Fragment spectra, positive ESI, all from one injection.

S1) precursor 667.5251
60.045=32 <C2H6NO+>
81.070=19 <C6H9+>
95.086=18 <C7H11+>
97.102=22 <C7H13+>
106.050=68 <C3H8NO3+>
145.061=100 <C5H9N2O3+>
251.237=19 <C17H31O+>
280.263=38 <C18H34NO+>
308.258=28 <C19H34NO2+>
395.290=19 <C22H39N2O4+>
-> C38H71N2O7+; most likely C38H70N2O7 as [M+H]+. No structure assigned. Likely class: Carboxylic acids and derivatives. Estimated probability 0.97. Retention 709 s.
Structure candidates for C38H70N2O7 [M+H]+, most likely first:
11% CCCCCCC=CCCCCCCCC(=O)OC(CCCCCCCC)CCCCCCCC(=O)NCC(=O)NC(CO)C(=O)O
3% CC(C)CCCCCCCCC=CCCC(=O)OC(CCCCCCCCCCCC(C)C)CC(=O)NCC(=O)NC(CO)C(=O)O (in silico)
86% not listed

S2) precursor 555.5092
69.070=64 <C5H9+>
81.070=67 <C6H9+>
83.086=69 <C6H11+>
89.060=100
95.086=81 <C7H11+>
97.102=69 <C7H13+>
109.102=57 <C8H13+>
133.086=50
238.253=53 <C16H32N+>
256.263=75 <C16H34NO+>
-> Best ion formula, uncertain: C33H67N2O4+. Estimated probability 0.77. Retention 710 s.

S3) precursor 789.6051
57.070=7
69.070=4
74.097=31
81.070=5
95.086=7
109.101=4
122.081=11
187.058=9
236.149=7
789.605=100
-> Small ions: 122.081 C4H12NO3+, 109.101 C8H13+, 95.086 C7H11+, 81.070 C6H9+, 74.097 C4H12N+, 69.070 C5H9+, 57.070 C4H9+. Retention 710 s.

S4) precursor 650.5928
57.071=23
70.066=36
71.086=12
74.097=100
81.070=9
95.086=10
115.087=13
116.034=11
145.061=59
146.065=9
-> Small ions: 145.061 C5H9N2O3+, 116.034 C4H6NO3+, 115.087 C5H11N2O+, 95.086 C7H11+, 81.070 C6H9+. Retention 711 s.

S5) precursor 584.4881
57.071=11 <C4H9+>
69.071=14 <C5H9+>
74.097=17 <C4H12N+>
76.040=100 <C2H6NO2+>
81.070=12 <C6H9+>
89.060=18
95.086=12 <C7H11+>
97.102=13 <C7H13+>
121.101=13
326.269=16 <C19H36NO3+>
-> C34H66NO6+; most likely C34H65NO6 as [M+H]+. No structure assigned. Estimated probability 0.73. Retention 711 s.
Structure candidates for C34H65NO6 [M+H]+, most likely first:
12% CC(C)CCCCCCCCCCCC(CC(=O)NCC(=O)O)OC(=O)CC(O)CCCCCCCCCC(C)C (in silico)
88% not listed

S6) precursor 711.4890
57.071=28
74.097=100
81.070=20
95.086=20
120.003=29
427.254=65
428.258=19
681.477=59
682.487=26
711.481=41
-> Small ions: 95.086 C7H11+, 81.070 C6H9+. Retention 711 s.

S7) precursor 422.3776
120.081=2 <C8H10N+>
134.096=7 <C9H12N+>
148.112=10 <C10H14N+>
162.128=3 <C11H16N+>
322.253=2 <C23H32N+ (loss of C7H16)>
336.268=18 <C24H34N+ (loss of C6H14)>
337.272=6
350.284=2 <C25H36N+ (loss of C5H12)>
351.290=2
422.377=100 <precursor>
-> Ion formula C30H48N+; adduct and structure open. Likely class: Benzene and substituted derivatives. A better scan would help confirm this. Estimated probability 0.97. Retention 711 s.

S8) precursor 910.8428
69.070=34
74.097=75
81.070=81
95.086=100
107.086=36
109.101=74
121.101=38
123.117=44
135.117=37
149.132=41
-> Small ions: 149.132 C11H17+, 109.101 C8H13+, 107.086 C8H11+, 95.086 C7H11+, 81.070 C6H9+. Retention 712 s.

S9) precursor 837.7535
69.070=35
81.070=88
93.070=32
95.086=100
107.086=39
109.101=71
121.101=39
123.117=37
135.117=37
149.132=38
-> Small ions: 149.132 C11H17+, 109.101 C8H13+, 107.086 C8H11+, 95.086 C7H11+, 93.070 C7H9+, 81.070 C6H9+. Retention 712 s.

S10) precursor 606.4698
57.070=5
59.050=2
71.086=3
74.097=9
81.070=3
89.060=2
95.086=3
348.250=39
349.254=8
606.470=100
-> Small ions: 95.086 C7H11+, 81.070 C6H9+, 71.086 C5H11+. Retention 712 s.

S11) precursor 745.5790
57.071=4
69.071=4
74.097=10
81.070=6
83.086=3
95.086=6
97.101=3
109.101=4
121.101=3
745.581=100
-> Small ions: 109.101 C8H13+, 97.101 C7H13+, 95.086 C7H11+, 83.086 C6H11+, 74.097 C4H12N+. Retention 713 s.

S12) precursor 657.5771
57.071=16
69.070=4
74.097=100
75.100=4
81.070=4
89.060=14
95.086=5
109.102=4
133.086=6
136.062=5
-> Small ions: 95.086 C7H11+, 89.060 C4H9O2+. Retention 713 s.

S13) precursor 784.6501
57.071=100 <C4H9+>
59.050=54 <C3H7O+>
69.071=16 <C5H9+>
71.086=83 <C5H11+>
74.097=55
81.070=19 <C6H9+>
85.102=48 <C6H13+>
95.086=25 <C7H11+>
109.102=15 <C8H13+>
117.091=13 <C6H13O2+>
-> Best ion formula, uncertain: C42H90NO11+. Estimated probability 0.59. Retention 714 s.

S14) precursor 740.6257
57.071=100 <C4H9+>
59.050=68 <C3H7O+>
69.070=10 <C5H9+>
71.086=89 <C5H11+>
74.097=50
81.070=8 <C6H9+>
85.102=55 <C6H13+>
99.117=8 <C7H15+>
117.091=17 <C6H13O2+>
262.252=14 <C18H32N+>
-> Best ion formula, uncertain: C40H86NO10+. Estimated probability 0.67. Retention 715 s.

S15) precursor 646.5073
57.071=57 <C4H9+>
69.071=34 <C5H9+>
71.086=42 <C5H11+>
74.097=28
81.070=39 <C6H9+>
88.040=64
95.086=54 <C7H11+>
145.061=28
266.248=27 <C17H32NO+>
312.253=100 <C18H34NO3+>
-> Best ion formula, uncertain: C36H72NO6S+. Estimated probability 0.75. Retention 717 s.

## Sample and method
Source given for the study: environmental samples
MS platform: Q Exactive HF
Study design: Non-targeted LC-MS/MS profiling of the soil metabolome from a forest, sampled. The runs are soil samples with blanks and pooled QC; no treatment groups are defined.
Preparation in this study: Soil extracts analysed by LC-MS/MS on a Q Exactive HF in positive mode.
Setting: forest
Method: positive mode LC-MS/MS, Q Exactive HF
Material: forest soil
Project: Tuebingen Forest Soil Meta-Metabolome
